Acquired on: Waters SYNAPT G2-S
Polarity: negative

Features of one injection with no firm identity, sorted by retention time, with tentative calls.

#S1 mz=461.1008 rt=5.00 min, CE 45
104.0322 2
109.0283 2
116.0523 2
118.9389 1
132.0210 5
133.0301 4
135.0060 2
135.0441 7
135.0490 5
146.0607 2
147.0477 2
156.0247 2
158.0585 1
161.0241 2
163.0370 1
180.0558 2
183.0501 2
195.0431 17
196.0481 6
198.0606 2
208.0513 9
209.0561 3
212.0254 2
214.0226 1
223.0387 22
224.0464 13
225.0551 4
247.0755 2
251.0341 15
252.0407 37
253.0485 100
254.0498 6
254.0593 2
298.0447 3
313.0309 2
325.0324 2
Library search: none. Tentative formulas, best first: C14H26N2O11PS- (score 0.22, explains 100%).

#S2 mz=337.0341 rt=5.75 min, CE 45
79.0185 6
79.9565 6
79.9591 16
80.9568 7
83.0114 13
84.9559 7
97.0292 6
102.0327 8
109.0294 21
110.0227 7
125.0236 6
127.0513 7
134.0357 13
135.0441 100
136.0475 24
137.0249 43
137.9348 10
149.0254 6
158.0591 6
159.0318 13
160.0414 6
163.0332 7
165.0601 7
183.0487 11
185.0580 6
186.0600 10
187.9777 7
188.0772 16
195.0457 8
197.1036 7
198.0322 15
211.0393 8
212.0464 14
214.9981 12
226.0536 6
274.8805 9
Ion formula probably C16H10NaO7-. Another ion of the same compound would help confirm this.
Annotated peaks: 79.0185: C5H3O-; 97.0292: C5H5O2-; 109.0294: C6H5O2-; 137.0249: C7H5O3-; 149.0254: C8H5O3- (C8H5NaO4 lost); 195.0457: C13H7O2- (C3H3NaO5 lost)

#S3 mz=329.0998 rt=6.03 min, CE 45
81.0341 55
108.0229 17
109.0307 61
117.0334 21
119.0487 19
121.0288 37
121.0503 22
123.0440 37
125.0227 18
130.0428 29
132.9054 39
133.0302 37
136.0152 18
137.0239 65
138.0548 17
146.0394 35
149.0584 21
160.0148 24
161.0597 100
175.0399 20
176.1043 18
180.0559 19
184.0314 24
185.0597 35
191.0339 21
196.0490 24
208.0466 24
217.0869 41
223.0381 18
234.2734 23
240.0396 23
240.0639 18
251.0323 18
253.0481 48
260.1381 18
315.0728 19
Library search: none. Tentative formulas, best first: C14H21N2O3S2- (score 0.33, explains 87%).

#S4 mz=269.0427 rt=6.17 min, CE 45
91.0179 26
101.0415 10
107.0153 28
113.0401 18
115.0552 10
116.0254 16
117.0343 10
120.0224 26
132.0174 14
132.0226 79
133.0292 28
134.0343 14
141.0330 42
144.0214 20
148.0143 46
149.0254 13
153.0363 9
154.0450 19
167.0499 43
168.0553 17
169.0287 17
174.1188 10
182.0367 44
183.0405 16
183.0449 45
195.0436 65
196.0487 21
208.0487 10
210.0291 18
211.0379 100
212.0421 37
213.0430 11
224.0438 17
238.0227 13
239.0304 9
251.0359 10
Ion formula probably C13H8F3O3-.
Annotated peaks: 101.0415: C5H6FO- (C8H2F2O2 lost); 149.0254: C8H5O3- (C5H3F3 lost); 195.0436: C11H6F3- (C2H2O3 lost); 211.0379: C11H6F3O- (C2H2O2 lost)

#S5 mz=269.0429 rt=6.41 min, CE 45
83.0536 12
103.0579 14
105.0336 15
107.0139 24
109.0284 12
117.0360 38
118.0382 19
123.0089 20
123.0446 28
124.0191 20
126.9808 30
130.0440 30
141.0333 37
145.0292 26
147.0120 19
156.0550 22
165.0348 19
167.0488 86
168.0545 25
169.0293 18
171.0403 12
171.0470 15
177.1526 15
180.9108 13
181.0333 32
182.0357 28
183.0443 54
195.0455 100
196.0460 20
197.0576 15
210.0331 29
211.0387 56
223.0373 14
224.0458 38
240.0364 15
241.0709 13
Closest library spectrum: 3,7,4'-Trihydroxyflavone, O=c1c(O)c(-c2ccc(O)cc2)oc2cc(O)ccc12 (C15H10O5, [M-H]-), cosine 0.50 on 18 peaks; too weak to name it. No formula scored well. Mass differences fit CH2O2 to 223.0373, C3H2O3 to 183.0443. Low-mass fragments fit 171.0403 C6H7N2O4-.

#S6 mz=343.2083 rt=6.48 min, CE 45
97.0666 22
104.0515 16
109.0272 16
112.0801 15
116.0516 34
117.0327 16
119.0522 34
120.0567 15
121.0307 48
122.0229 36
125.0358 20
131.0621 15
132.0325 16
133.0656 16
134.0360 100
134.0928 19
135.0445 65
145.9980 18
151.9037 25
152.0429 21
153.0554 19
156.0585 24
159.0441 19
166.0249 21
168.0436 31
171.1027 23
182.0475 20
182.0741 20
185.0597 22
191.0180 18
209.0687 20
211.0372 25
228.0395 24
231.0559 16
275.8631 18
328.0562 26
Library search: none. No formula scored well. Low-mass fragments fit 116.0516 C8H6N-, 104.0515 C7H6N-.

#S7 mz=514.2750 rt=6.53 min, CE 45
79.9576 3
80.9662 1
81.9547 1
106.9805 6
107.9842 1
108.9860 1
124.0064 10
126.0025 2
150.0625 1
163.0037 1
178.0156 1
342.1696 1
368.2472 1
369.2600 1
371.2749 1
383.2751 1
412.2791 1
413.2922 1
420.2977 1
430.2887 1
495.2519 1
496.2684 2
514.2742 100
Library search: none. Tentative formulas, best first: C28H40N3O4S- (score 0.08, explains 93%).

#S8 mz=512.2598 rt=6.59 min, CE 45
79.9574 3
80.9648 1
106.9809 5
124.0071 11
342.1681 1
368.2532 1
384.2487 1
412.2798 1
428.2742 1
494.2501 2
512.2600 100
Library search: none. Tentative formulas, best first: C28H38N3O4S- (score 0.32, explains 100%). Mass differences fit H2O to 494.2501.
